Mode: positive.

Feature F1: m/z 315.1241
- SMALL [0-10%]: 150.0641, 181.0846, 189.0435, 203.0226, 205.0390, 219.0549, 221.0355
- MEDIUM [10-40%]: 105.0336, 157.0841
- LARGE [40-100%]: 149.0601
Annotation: Likely Diethylene glycol dibenzoate, O=C(OCCOCCOC(=O)c1ccccc1)c1ccccc1 or a close isomer (C18H18O5, [M+H]+). Eluted at 0.8 min.
Peak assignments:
105.0336 = C7H5O+
149.0601 = C9H9O2+
181.0846 = C10H13O3+
Chance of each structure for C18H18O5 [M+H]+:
42% Diethylene glycol dibenzoate, O=C(OCCOCCOC(=O)c1ccccc1)c1ccccc1
58% something else

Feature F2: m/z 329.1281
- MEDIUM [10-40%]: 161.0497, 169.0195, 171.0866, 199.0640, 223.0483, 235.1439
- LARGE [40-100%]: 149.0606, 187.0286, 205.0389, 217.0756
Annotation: Reads as metal adduct ion. Eluted at 1.0 min.

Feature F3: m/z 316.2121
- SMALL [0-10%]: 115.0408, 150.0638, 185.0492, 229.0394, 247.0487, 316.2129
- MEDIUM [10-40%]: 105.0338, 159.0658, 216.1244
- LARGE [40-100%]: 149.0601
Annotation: Ion formula probably C16H30NO5+. This scan alone may not settle the call. Eluted at 1.3 min.
Peak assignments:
105.0338 = C7H5O+
115.0408 = C5H7O3+
149.0601 = C9H9O2+
159.0658 = C7H11O4+
216.1244 = C10H18NO4+
316.2129 = C16H30NO5+ precursor
Chance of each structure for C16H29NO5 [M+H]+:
26% COC(=O)CCC(=O)OCCN1C(C)(C)CC(O)CC1(C)C
74% something else

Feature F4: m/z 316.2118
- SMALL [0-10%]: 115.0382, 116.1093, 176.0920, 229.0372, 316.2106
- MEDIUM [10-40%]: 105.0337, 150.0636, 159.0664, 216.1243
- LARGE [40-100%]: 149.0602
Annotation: [M+H]+ of C16H29NO5; a weak lead is COC(=O)CCC(=O)OCCN1C(C)(C)CC(O)CC1(C)C or something close to it. Eluted at 1.3 min.
Peak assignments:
105.0337 = C7H5O+
115.0382 = C5H7O3+
149.0602 = C9H9O2+
159.0664 = C7H11O4+
176.0920 = C7H14NO4+
216.1243 = C10H18NO4+
316.2106 = C16H30NO5+ precursor
Chance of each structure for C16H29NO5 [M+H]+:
41% COC(=O)CCC(=O)OCCN1C(C)(C)CC(O)CC1(C)C
7% C=C(CC(=O)OC)OOCCN1C(C)(C)CC(O)CC1(C)C
5% COC(=O)CCC(=O)OCCN1C(C)(C)CCC(O)C1(C)C
47% something else

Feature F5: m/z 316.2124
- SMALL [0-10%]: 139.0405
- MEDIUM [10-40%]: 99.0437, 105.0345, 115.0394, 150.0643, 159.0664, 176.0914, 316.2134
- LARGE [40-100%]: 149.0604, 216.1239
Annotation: [M+H]+ of C16H29NO5; a weak lead is COC(=O)CCC(=O)OCCN1C(C)(C)CC(O)CC1(C)C or something close to it. Eluted at 1.5 min.
Peak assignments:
99.0437 = C5H7O2+
105.0345 = C7H5O+
115.0394 = C5H7O3+
139.0405 = C7H7O3+
149.0604 = C9H9O2+
159.0664 = C7H11O4+
176.0914 = C7H14NO4+
216.1239 = C10H18NO4+
316.2134 = C16H30NO5+ precursor
Chance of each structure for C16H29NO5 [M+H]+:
41% COC(=O)CCC(=O)OCCN1C(C)(C)CC(O)CC1(C)C
7% C=C(CC(=O)OC)OOCCN1C(C)(C)CC(O)CC1(C)C
5% COC(=O)CCC(=O)OCCN1C(C)(C)CCC(O)C1(C)C
47% something else

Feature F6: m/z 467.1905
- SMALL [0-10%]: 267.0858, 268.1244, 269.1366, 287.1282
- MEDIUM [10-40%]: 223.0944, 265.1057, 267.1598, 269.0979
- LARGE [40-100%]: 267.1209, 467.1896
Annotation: Ion formula probably C21H32NaO10+. Another ion of the same compound would help confirm this. Eluted at 1.5 min.
Peak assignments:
269.0979 = C11H18NaO6+
287.1282 = C15H20NaO4+
467.1896 = C21H32NaO10+ precursor

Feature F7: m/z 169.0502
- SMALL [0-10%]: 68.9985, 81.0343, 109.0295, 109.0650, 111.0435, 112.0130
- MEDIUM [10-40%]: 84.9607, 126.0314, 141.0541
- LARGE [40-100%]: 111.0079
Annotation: Tentatively 2,6-Dimethoxyquinone, COC1=CC(=O)C=C(OC)C1=O (C8H8O4, [M+H]+). Likely class: Organooxygen compounds. Eluted at 1.6 min.
Peak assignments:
68.9985 = C3HO2+
81.0343 = C5H5O+
109.0295 = C6H5O2+
111.0079 = C5H3O3+
111.0435 = C6H7O2+
141.0541 = C7H9O3+
Chance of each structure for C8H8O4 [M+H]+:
60% 2,6-Dimethoxyquinone, COC1=CC(=O)C=C(OC)C1=O
14% 2,5-Dimethoxy-1,4-benzoquinone, COC1=CC(=O)C(OC)=CC1=O
5% 4,5-dimethoxycyclohexa-3,5-diene-1,2-dione, COC1=CC(=O)C(=O)C=C1OC
4% 3,5-dimethoxycyclohexa-3,5-diene-1,2-dione, COC1=CC(=O)C(=O)C(OC)=C1
17% something else

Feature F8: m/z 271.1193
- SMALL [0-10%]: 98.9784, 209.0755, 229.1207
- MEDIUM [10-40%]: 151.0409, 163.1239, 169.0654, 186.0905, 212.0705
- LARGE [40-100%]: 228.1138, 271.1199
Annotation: The ion is C14H15N4O2+. This scan alone may not settle the call. Eluted at 1.6 min.
Peak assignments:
169.0654 = C12H9O+
186.0905 = C12H12NO+
212.0705 = C13H10NO2+
228.1138 = C13H14N3O+
271.1199 = C14H15N4O2+ precursor

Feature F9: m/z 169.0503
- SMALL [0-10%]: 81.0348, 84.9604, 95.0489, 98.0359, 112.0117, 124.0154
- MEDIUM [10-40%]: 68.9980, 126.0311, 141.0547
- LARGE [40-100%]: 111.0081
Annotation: Tentatively 2,6-Dimethoxyquinone, COC1=CC(=O)C=C(OC)C1=O (C8H8O4, [M+H]+). Likely class: Organooxygen compounds. Eluted at 1.6 min.
Peak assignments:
68.9980 = C3HO2+
81.0348 = C5H5O+
95.0489 = C6H7O+
111.0081 = C5H3O3+
141.0547 = C7H9O3+
Chance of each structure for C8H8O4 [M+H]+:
60% 2,6-Dimethoxyquinone, COC1=CC(=O)C=C(OC)C1=O
14% 2,5-Dimethoxy-1,4-benzoquinone, COC1=CC(=O)C(OC)=CC1=O
5% 4,5-dimethoxycyclohexa-3,5-diene-1,2-dione, COC1=CC(=O)C(=O)C=C1OC
4% 3,5-dimethoxycyclohexa-3,5-diene-1,2-dione, COC1=CC(=O)C(=O)C(OC)=C1
17% something else

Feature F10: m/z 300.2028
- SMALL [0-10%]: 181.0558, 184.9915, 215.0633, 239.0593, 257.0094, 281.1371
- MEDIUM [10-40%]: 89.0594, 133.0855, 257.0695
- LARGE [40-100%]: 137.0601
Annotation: Tentatively Hexaethylene glycol, OCCOCCOCCOCCOCCOCCO (C12H26O7, [M+NH4]+). This scan alone may not settle the call. Eluted at 1.6 min.
Peak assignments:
89.0594 = C4H9O2+
133.0855 = C6H13O3+
137.0601 = C8H9O2+
Chance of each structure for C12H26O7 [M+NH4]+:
52% Hexaethylene glycol, OCCOCCOCCOCCOCCOCCO
48% something else

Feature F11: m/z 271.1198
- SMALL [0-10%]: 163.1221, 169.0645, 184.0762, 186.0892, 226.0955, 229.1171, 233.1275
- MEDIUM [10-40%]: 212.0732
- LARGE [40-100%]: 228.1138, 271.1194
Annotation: Ion formula probably C14H15N4O2+. Eluted at 1.7 min.
Peak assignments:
169.0645 = C12H9O+
184.0762 = C12H10NO+
212.0732 = C13H10NO2+
226.0955 = C13H12N3O+
228.1138 = C13H14N3O+
271.1194 = C14H15N4O2+ precursor

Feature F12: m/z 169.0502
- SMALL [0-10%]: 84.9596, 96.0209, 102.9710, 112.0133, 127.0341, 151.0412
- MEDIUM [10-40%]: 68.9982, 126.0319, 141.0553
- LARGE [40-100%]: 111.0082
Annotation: Tentatively 2,6-Dimethoxyquinone, COC1=CC(=O)C=C(OC)C1=O (C8H8O4, [M+H]+). Likely class: Organooxygen compounds. Eluted at 1.8 min.
Peak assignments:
68.9982 = C3HO2+
111.0082 = C5H3O3+
141.0553 = C7H9O3+
Chance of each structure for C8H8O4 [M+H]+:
60% 2,6-Dimethoxyquinone, COC1=CC(=O)C=C(OC)C1=O
14% 2,5-Dimethoxy-1,4-benzoquinone, COC1=CC(=O)C(OC)=CC1=O
5% 4,5-dimethoxycyclohexa-3,5-diene-1,2-dione, COC1=CC(=O)C(=O)C=C1OC
4% 3,5-dimethoxycyclohexa-3,5-diene-1,2-dione, COC1=CC(=O)C(=O)C(OC)=C1
17% something else

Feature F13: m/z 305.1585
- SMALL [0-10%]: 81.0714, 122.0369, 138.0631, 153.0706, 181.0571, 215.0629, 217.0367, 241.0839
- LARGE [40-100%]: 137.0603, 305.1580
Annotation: Likely Hexaethylene glycol, OCCOCCOCCOCCOCCOCCO (C12H26O7, [M+Na]+). Another ion of the same compound would help confirm this. Eluted at 2.1 min.
Peak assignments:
137.0603 = C8H9O2+
305.1580 = C12H26NaO7+ precursor

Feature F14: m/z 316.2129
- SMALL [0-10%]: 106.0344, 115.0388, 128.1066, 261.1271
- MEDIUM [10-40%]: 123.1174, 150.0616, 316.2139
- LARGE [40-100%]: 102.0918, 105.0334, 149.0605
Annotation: Ion formula probably C16H30NO5+. This scan alone may not settle the call. Eluted at 2.1 min.
Peak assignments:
102.0918 = C5H12NO+
105.0334 = C7H5O+
115.0388 = C5H7O3+
123.1174 = C9H15+
128.1066 = C7H14NO+
149.0605 = C9H9O2+
316.2139 = C16H30NO5+ precursor

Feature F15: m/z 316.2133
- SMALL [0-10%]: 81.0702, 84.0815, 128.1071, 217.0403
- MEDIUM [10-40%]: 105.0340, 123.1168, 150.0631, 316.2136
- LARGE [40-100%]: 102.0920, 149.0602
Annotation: Ion formula probably C16H30NO5+. This scan alone may not settle the call. Eluted at 2.1 min.
Peak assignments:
81.0702 = C6H9+
84.0815 = C5H10N+
102.0920 = C5H12NO+
105.0340 = C7H5O+
123.1168 = C9H15+
128.1071 = C7H14NO+
149.0602 = C9H9O2+
316.2136 = C16H30NO5+ precursor

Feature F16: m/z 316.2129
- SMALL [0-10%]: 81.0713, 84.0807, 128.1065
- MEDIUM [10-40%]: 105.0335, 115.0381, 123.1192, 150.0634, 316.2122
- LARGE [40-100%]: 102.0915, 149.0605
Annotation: C16H30NO5+; most likely C16H29NO5 as [M+H]+. No structure assigned. Eluted at 2.2 min.
Peak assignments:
81.0713 = C6H9+
84.0807 = C5H10N+
102.0915 = C5H12NO+
105.0335 = C7H5O+
115.0381 = C5H7O3+
128.1065 = C7H14NO+
149.0605 = C9H9O2+
316.2122 = C16H30NO5+ precursor
Chance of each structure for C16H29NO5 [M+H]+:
21% COC(=O)CCC(=O)OCCN1C(C)(C)CC(O)CC1(C)C
6% COC(=O)CCC(=O)OC1CC(C)(C)N(CCO)C(C)(C)C1 (in silico)
73% something else

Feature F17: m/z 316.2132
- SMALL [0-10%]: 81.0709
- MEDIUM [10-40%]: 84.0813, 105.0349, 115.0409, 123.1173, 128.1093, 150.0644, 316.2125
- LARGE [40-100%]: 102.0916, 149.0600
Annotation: C16H30NO5+; most likely C16H29NO5 as [M+H]+. No structure assigned. Likely class: Fatty Acyls. Eluted at 2.3 min.
Peak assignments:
81.0709 = C6H9+
84.0813 = C5H10N+
102.0916 = C5H12NO+
105.0349 = C7H5O+
115.0409 = C5H7O3+
123.1173 = C9H15+
149.0600 = C9H9O2+
316.2125 = C16H30NO5+ precursor
Chance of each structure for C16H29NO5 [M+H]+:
21% COC(=O)CCC(=O)OCCN1C(C)(C)CC(O)CC1(C)C
6% COC(=O)CCC(=O)OC1CC(C)(C)N(CCO)C(C)(C)C1 (in silico)
73% something else

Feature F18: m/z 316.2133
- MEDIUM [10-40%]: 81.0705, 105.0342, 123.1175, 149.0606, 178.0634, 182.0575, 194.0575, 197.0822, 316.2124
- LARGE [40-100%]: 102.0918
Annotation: C16H30NO5+; most likely C16H29NO5 as [M+H]+. No structure assigned. Likely class: Fatty Acyls. Eluted at 2.4 min.
Peak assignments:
81.0705 = C6H9+
102.0918 = C5H12NO+
105.0342 = C7H5O+
123.1175 = C9H15+
149.0606 = C9H9O2+
316.2124 = C16H30NO5+ precursor
Chance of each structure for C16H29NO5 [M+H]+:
21% COC(=O)CCC(=O)OCCN1C(C)(C)CC(O)CC1(C)C
6% COC(=O)CCC(=O)OC1CC(C)(C)N(CCO)C(C)(C)C1 (in silico)
73% something else

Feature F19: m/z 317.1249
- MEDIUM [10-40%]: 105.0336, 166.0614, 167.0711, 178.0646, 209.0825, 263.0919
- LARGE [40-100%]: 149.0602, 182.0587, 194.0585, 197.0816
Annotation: Ion formula probably C14H21O8+. This scan alone may not settle the call. Eluted at 2.5 min.
Peak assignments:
105.0336 = C7H5O+
149.0602 = C9H9O2+
167.0711 = C9H11O3+
197.0816 = C10H13O4+
209.0825 = C11H13O4+
263.0919 = C14H15O5+

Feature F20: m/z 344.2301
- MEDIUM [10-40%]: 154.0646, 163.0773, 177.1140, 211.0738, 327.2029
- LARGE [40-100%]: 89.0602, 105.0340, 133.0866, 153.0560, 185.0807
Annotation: Tentatively heptaethylene glycol, OCCOCCOCCOCCOCCOCCOCCO (C14H30O8, [M+NH4]+). This scan alone may not settle the call. Eluted at 2.5 min.
Peak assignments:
89.0602 = C4H9O2+
105.0340 = C7H5O+
133.0866 = C6H13O3+
153.0560 = C8H9O3+
163.0773 = C10H11O2+
177.1140 = C8H17O4+
185.0807 = C9H13O4+
327.2029 = C14H31O8+
Chance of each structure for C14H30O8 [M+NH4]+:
52% heptaethylene glycol, OCCOCCOCCOCCOCCOCCOCCO
48% something else

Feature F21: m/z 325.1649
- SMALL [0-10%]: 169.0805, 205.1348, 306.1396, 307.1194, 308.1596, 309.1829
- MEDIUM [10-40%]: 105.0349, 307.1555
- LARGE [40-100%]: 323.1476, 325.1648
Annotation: Losses from the precursor: H2O to 307.1555. Ranked ion formulas (unconfirmed): C11H26N4O5P+, score 0.10. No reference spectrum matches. Eluted at 2.7 min.

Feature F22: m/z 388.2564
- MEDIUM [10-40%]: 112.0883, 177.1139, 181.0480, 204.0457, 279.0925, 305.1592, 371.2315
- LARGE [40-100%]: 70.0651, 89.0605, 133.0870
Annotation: Ion formula probably C16H38NO9+. Eluted at 2.8 min.
Peak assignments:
89.0605 = C4H9O2+
133.0870 = C6H13O3+
177.1139 = C8H17O4+
181.0480 = C9H9O4+
371.2315 = C16H35O9+

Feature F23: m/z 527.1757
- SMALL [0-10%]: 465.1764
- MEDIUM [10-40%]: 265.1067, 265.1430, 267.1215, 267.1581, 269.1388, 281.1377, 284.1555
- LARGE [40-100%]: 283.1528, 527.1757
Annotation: C22H32NaO13+; most likely C22H32O13 as [M+Na]+. No structure assigned. Eluted at 2.8 min.
Peak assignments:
465.1764 = C21H30NaO10+
527.1757 = C22H32NaO13+ precursor
Chance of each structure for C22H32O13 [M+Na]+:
16% COc1cc(CC(O)CO)ccc1OC1OC(COC(=O)CC(C)(O)CC(=O)O)C(O)C(O)C1O (in silico)
84% something else

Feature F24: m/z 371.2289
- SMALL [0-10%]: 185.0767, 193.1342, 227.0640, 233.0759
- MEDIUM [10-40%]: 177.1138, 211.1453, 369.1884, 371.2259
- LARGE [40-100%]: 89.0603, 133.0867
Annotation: Likely Octaethylene glycol, OCCOCCOCCOCCOCCOCCOCCOCCO (C16H34O9, [M+H]+). Likely class: Organooxygen compounds. Eluted at 2.8 min.
Peak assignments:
89.0603 = C4H9O2+ (*CCOCCO)
133.0867 = C6H13O3+ (*CCOCCOCCO)
177.1138 = C8H17O4+ (*CCOCCOCCOCCO)
371.2259 = C16H35O9+ precursor
Chance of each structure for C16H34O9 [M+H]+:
85% Octaethylene glycol, OCCOCCOCCOCCOCCOCCOCCOCCO
15% something else

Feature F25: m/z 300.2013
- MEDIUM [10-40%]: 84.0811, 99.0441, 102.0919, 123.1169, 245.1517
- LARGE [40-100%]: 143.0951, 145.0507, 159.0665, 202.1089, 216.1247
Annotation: By mass alone: 84.0811 C5H10N+. Possible markers: 84.0811 (lysine or pipecolate immonium). No formula scored well. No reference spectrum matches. Eluted at 2.9 min.

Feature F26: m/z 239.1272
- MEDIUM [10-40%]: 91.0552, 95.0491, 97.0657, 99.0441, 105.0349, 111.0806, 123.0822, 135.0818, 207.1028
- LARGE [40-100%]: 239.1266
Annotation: Ion formula probably C13H19O4+. Eluted at 2.9 min.
Peak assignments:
91.0552 = C7H7+
95.0491 = C6H7O+
97.0657 = C6H9O+
99.0441 = C5H7O2+
105.0349 = C7H5O+
111.0806 = C7H11O+
123.0822 = C8H11O+
135.0818 = C9H11O+
207.1028 = C12H15O3+
239.1266 = C13H19O4+ precursor

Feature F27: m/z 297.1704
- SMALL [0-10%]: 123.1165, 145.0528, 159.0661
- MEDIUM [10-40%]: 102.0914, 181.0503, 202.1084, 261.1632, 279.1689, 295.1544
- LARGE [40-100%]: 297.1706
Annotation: No formula scored well. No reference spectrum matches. Eluted at 2.9 min.

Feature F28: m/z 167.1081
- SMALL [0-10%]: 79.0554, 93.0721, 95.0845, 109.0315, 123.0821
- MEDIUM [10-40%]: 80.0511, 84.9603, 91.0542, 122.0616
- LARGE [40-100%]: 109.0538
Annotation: Ion formula probably C10H15O2+. This scan alone may not settle the call. Much of the strong signal is not assigned to this ion. Eluted at 2.9 min.

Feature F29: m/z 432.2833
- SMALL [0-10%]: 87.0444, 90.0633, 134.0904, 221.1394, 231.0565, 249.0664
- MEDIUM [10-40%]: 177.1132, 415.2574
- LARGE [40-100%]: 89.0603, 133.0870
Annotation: Likely Nonaethylene glycol, OCCOCCOCCOCCOCCOCCOCCOCCOCCO (C18H38O10, [M+NH4]+). Likely class: Organooxygen compounds. Eluted at 3.0 min.
Peak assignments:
87.0444 = C4H7O2+
89.0603 = C4H9O2+ (*CCOCCO)
133.0870 = C6H13O3+ (*CCOCCOCCO)
177.1132 = C8H17O4+ (*CCOCCOCCOCCO)
221.1394 = C10H21O5+ (*CCOCCOCCOCCOCCO)
415.2574 = C18H39O10+
Chance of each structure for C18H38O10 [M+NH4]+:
86% Nonaethylene glycol, OCCOCCOCCOCCOCCOCCOCCOCCOCCO
14% something else

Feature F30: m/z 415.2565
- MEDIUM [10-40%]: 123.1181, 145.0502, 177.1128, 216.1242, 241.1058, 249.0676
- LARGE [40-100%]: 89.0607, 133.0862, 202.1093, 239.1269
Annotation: Likely Nonaethylene glycol, OCCOCCOCCOCCOCCOCCOCCOCCOCCO (C18H38O10, [M+H]+). Much of the strong signal is not assigned to this ion. Eluted at 3.0 min.

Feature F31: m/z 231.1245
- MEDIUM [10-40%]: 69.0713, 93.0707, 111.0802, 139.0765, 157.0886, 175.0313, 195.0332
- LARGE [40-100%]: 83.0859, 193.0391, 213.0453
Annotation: Ion formula probably C11H19O5+. Eluted at 3.0 min.

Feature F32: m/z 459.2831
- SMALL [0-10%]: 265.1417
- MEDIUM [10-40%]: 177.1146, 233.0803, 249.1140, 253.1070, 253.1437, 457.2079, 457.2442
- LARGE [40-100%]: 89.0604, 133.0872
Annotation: Likely decaethylene glycol, OCCOCCOCCOCCOCCOCCOCCOCCOCCOCCO (C20H42O11, [M+H]+). This scan alone may not settle the call. Eluted at 3.1 min.
Peak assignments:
89.0604 = C4H9O2+ (*CCOCCO)
133.0872 = C6H13O3+ (*CCOCCOCCO)
233.0803 = C13H13O4+
249.1140 = C14H17O4+
Chance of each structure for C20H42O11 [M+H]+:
76% decaethylene glycol, OCCOCCOCCOCCOCCOCCOCCOCCOCCOCCO
24% something else

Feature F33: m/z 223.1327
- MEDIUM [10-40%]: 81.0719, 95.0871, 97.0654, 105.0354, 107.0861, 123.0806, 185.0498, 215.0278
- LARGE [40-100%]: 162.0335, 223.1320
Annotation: Ion formula probably C13H19O3+. This scan alone may not settle the call. Eluted at 3.4 min.
Peak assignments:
81.0719 = C6H9+
95.0871 = C7H11+
97.0654 = C6H9O+
105.0354 = C7H5O+
107.0861 = C8H11+
123.0806 = C8H11O+
223.1320 = C13H19O3+ precursor

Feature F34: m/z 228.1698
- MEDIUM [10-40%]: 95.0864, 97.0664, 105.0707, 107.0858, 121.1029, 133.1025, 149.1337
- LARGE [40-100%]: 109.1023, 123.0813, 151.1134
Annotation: C13H23O3+; most likely C13H22O3 as [M+H]+. No structure assigned. The selected precursor is its M+1 isotope peak. Eluted at 3.4 min.

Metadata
Sample origin: Homo sapiens
Acquired on: impact
This injection: method: C18 RP-UHPLC, positive mode, Bruker Maxis Impact; material: Urine
Dataset: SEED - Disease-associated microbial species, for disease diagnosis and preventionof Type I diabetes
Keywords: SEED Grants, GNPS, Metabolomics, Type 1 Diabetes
